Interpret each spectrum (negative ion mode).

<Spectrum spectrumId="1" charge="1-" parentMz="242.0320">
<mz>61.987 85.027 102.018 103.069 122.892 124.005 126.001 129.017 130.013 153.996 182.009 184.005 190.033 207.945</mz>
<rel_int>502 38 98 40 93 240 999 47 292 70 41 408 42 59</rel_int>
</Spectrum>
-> Tentative composition C6H12NO7S-. This scan alone may not settle the call. Confidence 0.72. Elutes at 6.7 min. CE 35.
Peak formulas, by exact mass: 126.001 = C5H4NOS-

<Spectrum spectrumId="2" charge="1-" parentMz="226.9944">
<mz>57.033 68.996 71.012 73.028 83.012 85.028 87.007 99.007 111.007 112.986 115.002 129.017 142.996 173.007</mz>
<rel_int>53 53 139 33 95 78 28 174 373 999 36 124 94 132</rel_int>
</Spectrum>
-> Tentative composition C6H8ClO7-. Another ion of the same compound would help confirm this. Some main peaks are unassigned, so the spectrum may be mixed. Elutes at 6.5 min. CE 35.

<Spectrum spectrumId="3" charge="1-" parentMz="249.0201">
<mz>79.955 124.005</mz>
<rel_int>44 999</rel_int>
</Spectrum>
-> Tentative composition C4H13N2O6S2-. Some main peaks are unassigned, so the spectrum may be mixed. Elutes at 7.2 min. CE 35.

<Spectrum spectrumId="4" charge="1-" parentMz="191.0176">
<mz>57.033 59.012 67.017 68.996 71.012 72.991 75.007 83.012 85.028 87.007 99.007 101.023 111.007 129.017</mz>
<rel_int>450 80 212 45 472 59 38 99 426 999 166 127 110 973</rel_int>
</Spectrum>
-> Composition C6H7O7-; not identified further. Some main peaks are unassigned, so the spectrum may be mixed. Elutes at 6.3 min. CE 35.

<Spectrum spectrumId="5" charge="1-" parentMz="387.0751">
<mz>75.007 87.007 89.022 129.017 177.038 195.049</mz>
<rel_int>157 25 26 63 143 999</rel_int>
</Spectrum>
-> Tentative formulas, best first: C17H15N4O5S- 0.58. If right, neutral C17H16N4O5S, [M-H]-. Under C17H15N4O5S-: fragments: 195.049 C10H11O2S-, 177.038 C10H9OS-. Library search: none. Elutes at 7.0 min. CE 35.

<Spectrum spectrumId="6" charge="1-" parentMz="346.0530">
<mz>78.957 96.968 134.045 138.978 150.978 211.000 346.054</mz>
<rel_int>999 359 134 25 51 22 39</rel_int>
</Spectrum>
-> Tentative composition C10H13N5O7P-. This scan alone may not settle the call. Some main peaks are unassigned, so the spectrum may be mixed. Elutes at 7.1 min. CE 35.

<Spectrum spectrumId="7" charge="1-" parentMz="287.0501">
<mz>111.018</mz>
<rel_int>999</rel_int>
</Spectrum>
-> Tentative composition C10H11N2O8-. Confidence 0.76. Elutes at 6.4 min. CE 35.
Ranked candidates for C10H12N2O8 [M-H]-: Orotidine, O=C(O)c1cc(=O)[nH]c(=O)n1C1OC(CO)C(O)C1O 0.16; other 0.84

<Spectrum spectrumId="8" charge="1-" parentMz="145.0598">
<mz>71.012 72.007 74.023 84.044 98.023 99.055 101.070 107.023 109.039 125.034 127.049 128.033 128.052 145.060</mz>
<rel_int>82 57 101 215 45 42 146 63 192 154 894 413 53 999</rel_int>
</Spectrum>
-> Mass differences fit NH3 to 128.033, H2O to 127.049, 2 H2O to 109.039, CO2 to 101.070. No confident formula. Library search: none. Elutes at 7.2 min. CE 35.

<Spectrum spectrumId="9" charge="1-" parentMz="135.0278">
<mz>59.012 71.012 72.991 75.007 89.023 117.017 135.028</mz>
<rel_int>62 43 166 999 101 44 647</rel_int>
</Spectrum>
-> Mass differences fit CH2O2 to 89.023, C2H4O2 to 75.007. No confident formula. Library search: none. Elutes at 6.5 min. CE 35.

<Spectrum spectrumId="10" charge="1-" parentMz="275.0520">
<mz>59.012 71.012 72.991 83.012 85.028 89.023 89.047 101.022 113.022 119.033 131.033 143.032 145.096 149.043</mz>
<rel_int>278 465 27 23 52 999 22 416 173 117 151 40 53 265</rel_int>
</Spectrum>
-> Tentative composition C8H16ClO8-. Some main peaks are unassigned, so the spectrum may be mixed. Elutes at 6.9 min. CE 35.

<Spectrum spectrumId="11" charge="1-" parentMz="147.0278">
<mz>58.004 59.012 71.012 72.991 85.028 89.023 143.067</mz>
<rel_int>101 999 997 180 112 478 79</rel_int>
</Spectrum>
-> Tentative composition C5H7O5-. Some main peaks are unassigned, so the spectrum may be mixed. Elutes at 6.9 min. CE 35.

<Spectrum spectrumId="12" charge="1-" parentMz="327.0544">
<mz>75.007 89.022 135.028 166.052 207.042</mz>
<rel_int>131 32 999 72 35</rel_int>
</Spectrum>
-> Tentative formulas, best first: C15H11N4O3S- 0.31. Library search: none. Elutes at 6.5 min. CE 35.

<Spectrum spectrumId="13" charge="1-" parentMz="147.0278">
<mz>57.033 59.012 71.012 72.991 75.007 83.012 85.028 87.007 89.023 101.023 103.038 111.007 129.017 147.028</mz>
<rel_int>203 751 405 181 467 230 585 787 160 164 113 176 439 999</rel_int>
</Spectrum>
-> Mass differences fit H2O to 129.017, 2 H2O to 111.007, C2H4O2 to 87.007, CH2O2 + H2O to 83.012. No confident formula. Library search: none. Elutes at 6.4 min. CE 35.

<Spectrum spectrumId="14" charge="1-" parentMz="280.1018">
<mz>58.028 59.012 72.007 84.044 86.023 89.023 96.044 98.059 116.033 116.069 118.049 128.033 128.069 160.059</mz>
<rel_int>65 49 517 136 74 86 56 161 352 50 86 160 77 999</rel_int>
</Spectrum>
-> C10H18NO8-; most likely C10H19NO8 as [M-H]-. No structure assigned. Elutes at 6.8 min. CE 35.

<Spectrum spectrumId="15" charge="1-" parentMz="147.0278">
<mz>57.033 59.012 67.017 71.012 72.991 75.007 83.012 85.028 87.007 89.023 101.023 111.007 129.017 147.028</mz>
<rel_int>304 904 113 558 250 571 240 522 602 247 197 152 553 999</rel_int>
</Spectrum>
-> Mass differences fit H2O to 129.017, CH2O2 to 101.023, C2H4O2 to 87.007, CH2O2 + H2O to 83.012. No confident formula. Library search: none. Elutes at 5.9 min. CE 35.

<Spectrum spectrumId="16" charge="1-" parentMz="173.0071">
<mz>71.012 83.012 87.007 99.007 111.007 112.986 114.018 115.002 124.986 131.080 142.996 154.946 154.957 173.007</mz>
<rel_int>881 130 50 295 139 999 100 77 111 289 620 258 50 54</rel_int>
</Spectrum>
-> Reads as inorganic or metal-containing ion. This scan alone may not settle the call. Confidence 0.78. Elutes at 6.6 min. CE 35.

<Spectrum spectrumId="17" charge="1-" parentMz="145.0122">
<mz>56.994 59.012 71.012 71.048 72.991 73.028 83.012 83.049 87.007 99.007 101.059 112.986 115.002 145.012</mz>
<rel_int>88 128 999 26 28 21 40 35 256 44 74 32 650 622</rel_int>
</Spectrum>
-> Mass differences fit CH2O to 115.002, C2H2O3 to 71.012, C3H2O3 to 59.012. No confident formula. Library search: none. Elutes at 6.5 min. CE 35.

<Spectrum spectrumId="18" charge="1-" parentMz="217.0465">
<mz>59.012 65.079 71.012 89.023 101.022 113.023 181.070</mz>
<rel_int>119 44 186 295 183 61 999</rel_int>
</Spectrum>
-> Tentative composition C6H14ClO6-. This scan alone may not settle the call. Some main peaks are unassigned, so the spectrum may be mixed. Elutes at 6.7 min. CE 35.

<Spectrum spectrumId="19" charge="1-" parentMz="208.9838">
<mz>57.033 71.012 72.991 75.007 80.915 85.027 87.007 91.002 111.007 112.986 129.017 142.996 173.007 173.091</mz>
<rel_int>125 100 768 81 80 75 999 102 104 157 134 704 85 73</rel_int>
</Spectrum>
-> Tentative composition C6H6ClO6-. Some main peaks are unassigned, so the spectrum may be mixed. Elutes at 6.6 min. CE 35.

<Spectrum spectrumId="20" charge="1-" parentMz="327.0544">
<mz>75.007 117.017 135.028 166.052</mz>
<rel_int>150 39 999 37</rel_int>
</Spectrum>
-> Tentative formulas, best first: C15H11N4O3S- 0.62. If right, neutral C15H12N4O3S, [M-H]-. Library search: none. Elutes at 6.1 min. CE 35.

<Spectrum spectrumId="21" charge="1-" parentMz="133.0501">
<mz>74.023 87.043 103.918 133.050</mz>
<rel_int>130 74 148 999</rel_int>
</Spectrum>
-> Tentative composition C5H9O4-. This scan alone may not settle the call. Elutes at 5.7 min. CE 35.

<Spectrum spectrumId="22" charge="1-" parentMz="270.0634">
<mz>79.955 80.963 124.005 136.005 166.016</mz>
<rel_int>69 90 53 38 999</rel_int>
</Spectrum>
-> C8H16NO7S-; most likely C8H17NO7S as [M-H]-. No structure assigned. Elutes at 5.9 min. CE 35.

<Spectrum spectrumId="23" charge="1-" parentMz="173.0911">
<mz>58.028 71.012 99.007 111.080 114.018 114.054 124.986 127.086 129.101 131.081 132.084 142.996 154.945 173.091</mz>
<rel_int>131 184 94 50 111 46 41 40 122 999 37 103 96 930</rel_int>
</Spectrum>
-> Mass differences fit C2H2O to 131.081, CO2 to 129.101, C3H9N to 114.018. No confident formula. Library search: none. Elutes at 6.3 min. CE 35.

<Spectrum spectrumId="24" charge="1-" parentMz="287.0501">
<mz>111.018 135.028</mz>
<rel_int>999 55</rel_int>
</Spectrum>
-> Tentative composition C10H11N2O8-. Confidence 0.85. Elutes at 6.0 min. CE 35.
Ranked candidates for C10H12N2O8 [M-H]-: Orotidine, O=C(O)c1cc(=O)[nH]c(=O)n1C1OC(CO)C(O)C1O 0.42; other 0.58

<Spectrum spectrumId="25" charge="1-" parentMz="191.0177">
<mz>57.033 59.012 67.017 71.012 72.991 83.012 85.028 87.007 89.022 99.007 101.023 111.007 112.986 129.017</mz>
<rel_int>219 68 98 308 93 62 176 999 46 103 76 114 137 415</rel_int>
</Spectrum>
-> Composition C6H7O7-; not identified further. Some main peaks are unassigned, so the spectrum may be mixed. Elutes at 6.7 min. CE 35.

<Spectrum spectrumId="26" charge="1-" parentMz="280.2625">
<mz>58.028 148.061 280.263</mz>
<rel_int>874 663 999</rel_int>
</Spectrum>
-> Tentative composition C18H34NO-. This scan alone may not settle the call. Some main peaks are unassigned, so the spectrum may be mixed. Elutes at 5.7 min. CE 35.

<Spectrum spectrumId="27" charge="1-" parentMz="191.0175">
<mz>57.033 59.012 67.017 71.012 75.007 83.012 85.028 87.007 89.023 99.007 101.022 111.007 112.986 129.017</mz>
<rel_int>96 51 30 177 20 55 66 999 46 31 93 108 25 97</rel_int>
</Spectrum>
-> C6H7O7-; most likely C6H8O7 as [M-H]-. No structure assigned. Some main peaks are unassigned, so the spectrum may be mixed. Elutes at 7.3 min. CE 35.

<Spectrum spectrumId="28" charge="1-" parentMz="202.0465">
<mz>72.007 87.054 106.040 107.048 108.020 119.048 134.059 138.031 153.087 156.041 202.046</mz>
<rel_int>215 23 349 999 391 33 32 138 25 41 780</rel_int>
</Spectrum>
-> Mass differences fit CH2O2 + H2O to 138.031. Tentative formulas, best first: C6H8N3O5- 0.78. If right, neutral C6H9N3O5, [M-H]-. Under C6H8N3O5-: fragment formulas: 156.041 C5H6N3O3-, 138.031 C5H4N3O2-, 108.020 C4H2N3O-, 106.040 C5H4N3-. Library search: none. Elutes at 6.1 min. CE 35.

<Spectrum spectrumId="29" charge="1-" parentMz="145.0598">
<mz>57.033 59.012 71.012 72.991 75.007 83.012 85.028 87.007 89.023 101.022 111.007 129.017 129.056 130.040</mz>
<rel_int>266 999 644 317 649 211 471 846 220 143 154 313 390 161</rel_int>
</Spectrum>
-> No confident formula. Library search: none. Elutes at 7.2 min. CE 40.

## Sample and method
Organism or sample type: Mus musculus
Instrument: Thermo Q Exactive Orbitrap
Preparation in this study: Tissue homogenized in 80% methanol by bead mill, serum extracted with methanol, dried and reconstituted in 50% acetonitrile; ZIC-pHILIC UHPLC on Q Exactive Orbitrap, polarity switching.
Time: embryonic day 15
Health: diabetic pregnancy (hyperglycemic)
Material: fetal brain
Genotype: Akita diabetic dam
Treatment: 13C-glucose infusion of dam for 3 hours
Study: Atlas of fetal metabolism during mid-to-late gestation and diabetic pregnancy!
